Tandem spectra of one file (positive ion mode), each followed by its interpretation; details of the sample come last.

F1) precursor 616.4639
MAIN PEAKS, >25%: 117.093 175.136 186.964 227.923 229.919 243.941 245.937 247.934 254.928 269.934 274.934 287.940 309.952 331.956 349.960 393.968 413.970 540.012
Best ion formula, uncertain: C30H66NO11+. This scan alone may not settle the call. Much of the strong signal is not assigned to this ion. Retention time: 5.0 min.

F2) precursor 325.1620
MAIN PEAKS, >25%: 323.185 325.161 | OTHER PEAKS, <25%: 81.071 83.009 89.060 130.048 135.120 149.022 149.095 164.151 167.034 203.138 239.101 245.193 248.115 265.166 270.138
Best ion formula, uncertain: C15H26NaO6+. This scan alone may not settle the call. Retention time: 5.0 min.

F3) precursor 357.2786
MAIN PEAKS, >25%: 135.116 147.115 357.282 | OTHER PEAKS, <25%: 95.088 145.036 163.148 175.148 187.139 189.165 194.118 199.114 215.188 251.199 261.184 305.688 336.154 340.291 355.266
Small ions: 163.148 C12H19+, 135.116 C10H15+. No formula scored well. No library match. Retention time: 5.0 min.

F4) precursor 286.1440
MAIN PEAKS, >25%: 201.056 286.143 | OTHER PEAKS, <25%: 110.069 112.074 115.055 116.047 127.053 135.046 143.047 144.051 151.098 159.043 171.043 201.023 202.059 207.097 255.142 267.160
Composition C17H20NO3+; not identified further. This scan alone may not settle the call. Retention time: 5.0 min.

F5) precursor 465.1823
MAIN PEAKS, >25%: 147.117 [C11H15+] 207.094 [C13H16Cl+] 405.163 | OTHER PEAKS, <25%: 180.080 [C13H10N+] 190.067 192.081 [C14H10N+] 205.072 205.161 208.096 267.206 325.198 377.154 [C22H22ClN4+ (C2H4N2O2 lost)] 387.208 402.469 407.152 414.160 429.293 465.178 [C24H26ClN6O2+ (precursor)]
Tentatively CCCCc1nc(Cl)c(COC(C)=O)n1Cc1ccc(-c2ccccc2-c2nn[nH]n2)cc1 (C24H25ClN6O2, [M+H]+). Retention time: 5.0 min.
Chance of each structure for C24H25ClN6O2 [M+H]+: CCCCc1nc(Cl)c(COC(C)=O)n1Cc1ccc(-c2ccccc2-c2nn[nH]n2)cc1 60% | not listed 40%

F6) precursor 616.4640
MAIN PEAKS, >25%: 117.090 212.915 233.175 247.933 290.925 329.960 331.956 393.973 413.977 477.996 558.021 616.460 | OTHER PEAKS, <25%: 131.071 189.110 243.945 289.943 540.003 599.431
Best ion formula, uncertain: C30H66NO11+. This scan alone may not settle the call. Much of the strong signal is not assigned to this ion. Retention time: 5.0 min.

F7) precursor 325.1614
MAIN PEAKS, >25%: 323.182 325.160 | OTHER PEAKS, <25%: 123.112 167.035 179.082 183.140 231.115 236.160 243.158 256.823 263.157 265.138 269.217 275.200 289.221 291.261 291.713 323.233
Best ion formula, uncertain: C15H26NaO6+. This scan alone may not settle the call. Retention time: 5.0 min.

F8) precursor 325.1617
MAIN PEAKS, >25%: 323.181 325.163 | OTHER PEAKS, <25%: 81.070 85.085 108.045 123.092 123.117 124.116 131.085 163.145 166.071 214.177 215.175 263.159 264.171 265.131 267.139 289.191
Best ion formula, uncertain: C15H26NaO6+. This scan alone may not settle the call. Retention time: 5.0 min.

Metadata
Organism: Homo sapiens
MS platform: maXis impact HD
Preparation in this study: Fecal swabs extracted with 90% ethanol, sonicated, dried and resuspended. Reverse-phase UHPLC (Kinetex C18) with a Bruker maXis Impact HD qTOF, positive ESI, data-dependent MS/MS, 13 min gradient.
Material: stool (fecal swab)
Extract: 90% ethanol-water
Method: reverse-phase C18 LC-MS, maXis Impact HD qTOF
Project: American Gut Phase 1 - Metabolomics
